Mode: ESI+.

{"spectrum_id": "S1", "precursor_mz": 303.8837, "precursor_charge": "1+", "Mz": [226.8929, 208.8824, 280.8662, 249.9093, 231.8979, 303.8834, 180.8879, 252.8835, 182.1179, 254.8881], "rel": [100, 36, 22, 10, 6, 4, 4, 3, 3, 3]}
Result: Reads as inorganic or metal-containing ion. Estimated probability 0.80. tR 849 s.

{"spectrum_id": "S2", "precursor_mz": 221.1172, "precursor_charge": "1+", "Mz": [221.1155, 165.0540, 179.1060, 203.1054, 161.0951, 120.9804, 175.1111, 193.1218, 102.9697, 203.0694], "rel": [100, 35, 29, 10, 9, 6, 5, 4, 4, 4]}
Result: Ion C13H17O3+, likely [M+H]+ of C13H16O3; structure open. Estimated probability 0.78. tR 849 s.
Peaks:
- 221.1155 C13H17O3+ (precursor)
- 203.1054 C13H15O2+ (H2O lost)
- 193.1218 C12H17O2+ (CO lost)
- 179.1060 C11H15O2+ (C2H2O lost)
- 175.1111 C12H15O+ (CH2O2 lost)
- 165.0540 C9H9O3+ (C4H8 lost)
- 161.0951 C11H13O+ (C2H4O2 lost)

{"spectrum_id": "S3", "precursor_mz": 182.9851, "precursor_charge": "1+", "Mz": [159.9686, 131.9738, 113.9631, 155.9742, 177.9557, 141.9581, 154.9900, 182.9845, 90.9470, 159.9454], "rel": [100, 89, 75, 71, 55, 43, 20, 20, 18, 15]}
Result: Reads as inorganic or metal-containing ion. Estimated probability 0.80. tR 851 s.

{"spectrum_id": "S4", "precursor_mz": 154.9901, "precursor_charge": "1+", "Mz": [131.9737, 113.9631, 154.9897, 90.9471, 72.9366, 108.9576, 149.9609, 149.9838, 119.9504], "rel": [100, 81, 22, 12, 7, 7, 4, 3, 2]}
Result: Reads as inorganic or metal-containing ion. Estimated probability 0.80. tR 852 s.

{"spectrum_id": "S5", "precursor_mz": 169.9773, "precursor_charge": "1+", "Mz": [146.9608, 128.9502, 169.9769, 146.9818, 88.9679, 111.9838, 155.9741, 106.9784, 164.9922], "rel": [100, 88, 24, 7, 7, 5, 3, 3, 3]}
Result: Reads as inorganic or metal-containing ion. Estimated probability 0.80. tR 856 s.

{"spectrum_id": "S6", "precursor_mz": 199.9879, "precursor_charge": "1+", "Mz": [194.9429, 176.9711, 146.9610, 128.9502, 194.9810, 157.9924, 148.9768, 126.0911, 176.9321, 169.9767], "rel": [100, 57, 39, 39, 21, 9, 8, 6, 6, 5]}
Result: Reads as inorganic or metal-containing ion. Estimated probability 0.80. tR 857 s.

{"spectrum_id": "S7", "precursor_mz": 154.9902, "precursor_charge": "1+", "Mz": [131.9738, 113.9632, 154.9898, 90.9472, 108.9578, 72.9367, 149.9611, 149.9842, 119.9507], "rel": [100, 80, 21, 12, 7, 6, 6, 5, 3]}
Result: Reads as inorganic or metal-containing ion. Estimated probability 0.80. tR 858 s.

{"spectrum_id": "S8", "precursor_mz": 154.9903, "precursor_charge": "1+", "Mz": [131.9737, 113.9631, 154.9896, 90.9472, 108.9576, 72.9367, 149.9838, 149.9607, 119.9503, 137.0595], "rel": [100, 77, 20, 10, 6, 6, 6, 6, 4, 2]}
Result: Reads as inorganic or metal-containing ion. Estimated probability 0.80. tR 860 s.

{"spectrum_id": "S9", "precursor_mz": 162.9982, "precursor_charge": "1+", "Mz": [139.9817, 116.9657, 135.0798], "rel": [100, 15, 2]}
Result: Reads as inorganic or metal-containing ion. Estimated probability 0.80. tR 860 s.

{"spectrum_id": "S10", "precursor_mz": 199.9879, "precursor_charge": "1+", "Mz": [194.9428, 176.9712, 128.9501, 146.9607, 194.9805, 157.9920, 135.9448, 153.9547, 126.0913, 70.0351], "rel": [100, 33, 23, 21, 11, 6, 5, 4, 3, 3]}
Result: Reads as inorganic or metal-containing ion. Estimated probability 0.80. tR 861 s.

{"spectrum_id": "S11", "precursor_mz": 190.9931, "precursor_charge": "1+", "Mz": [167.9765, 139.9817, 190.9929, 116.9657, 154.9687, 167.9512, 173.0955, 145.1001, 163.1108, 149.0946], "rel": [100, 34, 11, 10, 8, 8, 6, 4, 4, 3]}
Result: Reads as inorganic or metal-containing ion. Estimated probability 0.80. tR 861 s.

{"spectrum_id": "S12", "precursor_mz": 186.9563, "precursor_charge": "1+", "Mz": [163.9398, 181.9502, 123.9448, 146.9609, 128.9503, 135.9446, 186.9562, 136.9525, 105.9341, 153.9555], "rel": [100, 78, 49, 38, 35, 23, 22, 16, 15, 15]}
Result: Reads as inorganic or metal-containing ion. Estimated probability 0.80. tR 862 s.

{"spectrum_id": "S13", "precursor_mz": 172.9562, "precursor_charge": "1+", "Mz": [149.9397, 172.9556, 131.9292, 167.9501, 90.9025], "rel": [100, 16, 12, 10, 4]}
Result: Reads as inorganic or metal-containing ion. Estimated probability 0.80. tR 864 s.

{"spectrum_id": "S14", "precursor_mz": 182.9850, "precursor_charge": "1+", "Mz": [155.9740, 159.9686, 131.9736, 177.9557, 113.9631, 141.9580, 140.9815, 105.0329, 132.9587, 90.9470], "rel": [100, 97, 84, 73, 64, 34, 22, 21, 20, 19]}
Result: Reads as inorganic or metal-containing ion. Estimated probability 0.80. tR 864 s.

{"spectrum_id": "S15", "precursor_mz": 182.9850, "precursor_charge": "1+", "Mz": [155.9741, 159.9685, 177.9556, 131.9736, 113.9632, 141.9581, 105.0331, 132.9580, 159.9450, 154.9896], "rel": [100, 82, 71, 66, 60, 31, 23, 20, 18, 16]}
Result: Reads as inorganic or metal-containing ion. Estimated probability 0.80. tR 866 s.

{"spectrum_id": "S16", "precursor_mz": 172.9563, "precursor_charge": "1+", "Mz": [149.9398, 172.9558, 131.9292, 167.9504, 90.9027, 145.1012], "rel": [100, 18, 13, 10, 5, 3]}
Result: Reads as inorganic or metal-containing ion. Estimated probability 0.80. tR 867 s.

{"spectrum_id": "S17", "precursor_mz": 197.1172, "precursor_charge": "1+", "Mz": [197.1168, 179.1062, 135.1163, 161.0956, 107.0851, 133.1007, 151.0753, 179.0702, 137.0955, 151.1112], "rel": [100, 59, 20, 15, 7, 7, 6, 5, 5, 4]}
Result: Tentatively Loliolide, CC1(C)CC(O)CC2(C)OC(=O)C=C12 (C11H16O3, [M+H]+). Estimated probability 0.60. tR 868 s.
Peaks:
- 197.1168 C11H17O3+ (precursor)
- 179.1062 C11H15O2+ (H2O lost)
- 161.0956 C11H13O+ (2 H2O lost)
- 151.1112 C10H15O+ (CH2O2 lost)
- 151.0753 C9H11O2+ (C2H6O lost)
- 137.0955 C9H13O+ (C2H4O2 lost)
- 135.1163 C10H15+ (CH2O3 lost)
- 133.1007 C10H13+ (CH2O2 + H2O lost)
- 107.0851 C8H11+ (C3H6O3 lost)
Possible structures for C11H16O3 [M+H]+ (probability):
- Loliolide, CC1(C)CC(O)CC2(C)OC(=O)C=C12, p=0.60
- none of these, p=0.40

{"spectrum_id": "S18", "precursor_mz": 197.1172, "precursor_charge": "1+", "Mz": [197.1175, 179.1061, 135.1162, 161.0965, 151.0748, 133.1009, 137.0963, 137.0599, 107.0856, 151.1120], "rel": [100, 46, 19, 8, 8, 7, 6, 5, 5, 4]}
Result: Tentatively Loliolide, CC1(C)CC(O)CC2(C)OC(=O)C=C12 (C11H16O3, [M+H]+). Likely class: Benzofurans. Estimated probability 0.57. tR 870 s.
Peaks:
- 197.1175 C11H17O3+ (precursor)
- 179.1061 C11H15O2+ (H2O lost)
- 161.0965 C11H13O+ (2 H2O lost)
- 151.1120 C10H15O+ (CH2O2 lost)
- 151.0748 C9H11O2+ (C2H6O lost)
- 137.0963 C9H13O+ (C2H4O2 lost)
- 137.0599 C8H9O2+ (C3H8O lost)
- 135.1162 C10H15+ (CH2O3 lost)
- 133.1009 C10H13+ (CH2O2 + H2O lost)
- 107.0856 C8H11+ (C3H6O3 lost)
Possible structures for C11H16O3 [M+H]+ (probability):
- Loliolide, CC1(C)CC(O)CC2(C)OC(=O)C=C12, p=0.57
- none of these, p=0.43

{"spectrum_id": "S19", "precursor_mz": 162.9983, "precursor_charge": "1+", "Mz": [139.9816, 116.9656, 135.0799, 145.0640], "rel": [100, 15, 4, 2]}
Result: Reads as inorganic or metal-containing ion. Estimated probability 0.80. tR 872 s.

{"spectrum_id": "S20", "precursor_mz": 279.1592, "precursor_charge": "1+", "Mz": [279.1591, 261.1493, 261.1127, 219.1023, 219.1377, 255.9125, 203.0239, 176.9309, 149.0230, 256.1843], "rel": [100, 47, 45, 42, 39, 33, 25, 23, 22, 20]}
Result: The ion is C16H23O4+. A better scan would help confirm this. tR 872 s.

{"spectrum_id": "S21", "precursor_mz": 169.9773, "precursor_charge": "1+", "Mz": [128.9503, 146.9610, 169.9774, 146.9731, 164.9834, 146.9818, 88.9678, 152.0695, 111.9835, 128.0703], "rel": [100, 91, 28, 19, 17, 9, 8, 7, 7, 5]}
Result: Reads as inorganic or metal-containing ion. Estimated probability 0.80. tR 873 s.

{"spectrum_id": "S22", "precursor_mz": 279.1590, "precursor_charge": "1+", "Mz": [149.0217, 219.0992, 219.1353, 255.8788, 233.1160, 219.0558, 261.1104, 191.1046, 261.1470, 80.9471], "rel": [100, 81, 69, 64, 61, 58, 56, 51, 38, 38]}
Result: Ion C16H23O4+, likely [M+H]+ of C16H22O4; structure open. tR 873 s.

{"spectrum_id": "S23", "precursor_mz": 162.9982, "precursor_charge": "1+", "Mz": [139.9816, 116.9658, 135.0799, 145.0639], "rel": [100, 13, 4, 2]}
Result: Reads as inorganic or metal-containing ion. Estimated probability 0.80. tR 874 s.

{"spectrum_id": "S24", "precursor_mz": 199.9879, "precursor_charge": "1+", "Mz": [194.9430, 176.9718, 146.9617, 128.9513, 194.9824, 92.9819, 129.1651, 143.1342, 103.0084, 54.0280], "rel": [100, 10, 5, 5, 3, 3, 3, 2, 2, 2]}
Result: Reads as inorganic or metal-containing ion. Estimated probability 0.80. tR 874 s.

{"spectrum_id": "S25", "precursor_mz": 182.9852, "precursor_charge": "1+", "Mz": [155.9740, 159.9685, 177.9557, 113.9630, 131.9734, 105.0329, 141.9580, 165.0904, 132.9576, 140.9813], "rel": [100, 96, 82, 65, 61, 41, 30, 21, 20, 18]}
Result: Reads as inorganic or metal-containing ion. Estimated probability 0.80. tR 877 s.

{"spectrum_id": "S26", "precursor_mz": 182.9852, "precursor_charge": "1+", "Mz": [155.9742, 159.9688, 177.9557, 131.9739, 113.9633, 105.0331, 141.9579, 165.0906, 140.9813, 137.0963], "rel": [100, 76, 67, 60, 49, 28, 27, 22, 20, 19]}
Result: Reads as inorganic or metal-containing ion. Estimated probability 0.80. tR 879 s.

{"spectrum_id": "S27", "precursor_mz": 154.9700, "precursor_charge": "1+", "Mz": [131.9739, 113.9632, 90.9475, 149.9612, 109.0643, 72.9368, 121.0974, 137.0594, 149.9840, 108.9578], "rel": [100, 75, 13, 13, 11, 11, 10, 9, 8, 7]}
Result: Reads as inorganic or metal-containing ion. Estimated probability 0.80. tR 879 s.

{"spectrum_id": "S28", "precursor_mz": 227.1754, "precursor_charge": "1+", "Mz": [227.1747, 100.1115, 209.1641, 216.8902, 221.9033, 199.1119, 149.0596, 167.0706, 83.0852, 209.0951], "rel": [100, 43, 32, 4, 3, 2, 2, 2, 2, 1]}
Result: The ion is C12H23N2O2+. A better scan would help confirm this. Estimated probability 0.96. tR 881 s.
Peaks:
- 227.1747 C12H23N2O2+ (precursor)
- 209.1641 C12H21N2O+ (H2O lost)
- 100.1115 C6H14N+ (C6H9NO2 lost)

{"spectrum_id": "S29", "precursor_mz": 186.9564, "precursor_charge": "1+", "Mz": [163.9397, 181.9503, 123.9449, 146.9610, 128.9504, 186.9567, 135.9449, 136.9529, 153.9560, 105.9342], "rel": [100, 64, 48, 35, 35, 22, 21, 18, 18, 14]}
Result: Reads as inorganic or metal-containing ion. Estimated probability 0.80. tR 882 s.

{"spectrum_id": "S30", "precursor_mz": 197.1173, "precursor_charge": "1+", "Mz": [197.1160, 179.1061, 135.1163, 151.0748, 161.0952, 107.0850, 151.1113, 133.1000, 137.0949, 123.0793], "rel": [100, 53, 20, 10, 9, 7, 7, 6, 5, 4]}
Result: Tentatively Loliolide, CC1(C)CC(O)CC2(C)OC(=O)C=C12 (C11H16O3, [M+H]+). Estimated probability 0.59. tR 882 s.
Peaks:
- 197.1160 C11H17O3+ (precursor)
- 179.1061 C11H15O2+ (H2O lost)
- 161.0952 C11H13O+ (2 H2O lost)
- 151.1113 C10H15O+ (CH2O2 lost)
- 151.0748 C9H11O2+ (C2H6O lost)
- 137.0949 C9H13O+ (C2H4O2 lost)
- 135.1163 C10H15+ (CH2O3 lost)
- 133.1000 C10H13+ (CH2O2 + H2O lost)
- 123.0793 C8H11O+ (C3H6O2 lost)
- 107.0850 C8H11+ (C3H6O3 lost)
Possible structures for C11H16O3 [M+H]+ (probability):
- Loliolide, CC1(C)CC(O)CC2(C)OC(=O)C=C12, p=0.59
- none of these, p=0.41

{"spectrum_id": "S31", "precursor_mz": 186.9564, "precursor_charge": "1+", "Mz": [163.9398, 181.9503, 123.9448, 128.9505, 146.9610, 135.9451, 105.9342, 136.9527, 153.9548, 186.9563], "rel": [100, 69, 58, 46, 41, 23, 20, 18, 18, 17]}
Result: Reads as inorganic or metal-containing ion. Estimated probability 0.80. tR 884 s.

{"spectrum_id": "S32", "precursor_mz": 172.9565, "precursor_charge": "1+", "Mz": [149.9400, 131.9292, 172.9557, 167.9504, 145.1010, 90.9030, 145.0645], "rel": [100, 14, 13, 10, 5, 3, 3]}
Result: Reads as inorganic or metal-containing ion. Estimated probability 0.80. tR 885 s.

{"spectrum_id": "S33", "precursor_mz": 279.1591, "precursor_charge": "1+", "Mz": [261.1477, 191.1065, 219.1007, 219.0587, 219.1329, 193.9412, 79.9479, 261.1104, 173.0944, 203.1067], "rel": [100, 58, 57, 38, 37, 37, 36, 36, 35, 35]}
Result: The ion is C16H23O4+. tR 886 s.

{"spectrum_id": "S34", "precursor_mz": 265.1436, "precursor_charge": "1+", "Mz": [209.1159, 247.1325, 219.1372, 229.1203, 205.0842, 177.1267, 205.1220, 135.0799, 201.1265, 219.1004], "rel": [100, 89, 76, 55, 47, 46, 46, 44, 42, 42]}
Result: Ion C15H21O4+, likely [M+H]+ of C15H20O4; structure open. Estimated probability 0.82. tR 887 s.
Peaks:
- 247.1325 C15H19O3+ (H2O lost)
- 219.1372 C14H19O2+ (CH2O2 lost)
- 219.1004 C13H15O3+ (C2H6O lost)
- 209.1159 C12H17O3+ (C3H4O lost)
- 205.1220 C13H17O2+ (C2H4O2 lost)
- 201.1265 C14H17O+ (CH2O2 + H2O lost)
- 177.1267 C12H17O+ (C3H4O3 lost)
- 135.0799 C9H11O+ (C6H10O3 lost)

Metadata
Source given for the study: environmental samples
MS platform: LTQ Orbitrap Elite
Method: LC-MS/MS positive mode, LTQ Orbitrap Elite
Site: Border Field
Latitude and longitude as deposited: 32.54 N, 117.13 W
Setting: surf zone
Material: seawater or river water
Extract: PPL solid-phase extraction
Title: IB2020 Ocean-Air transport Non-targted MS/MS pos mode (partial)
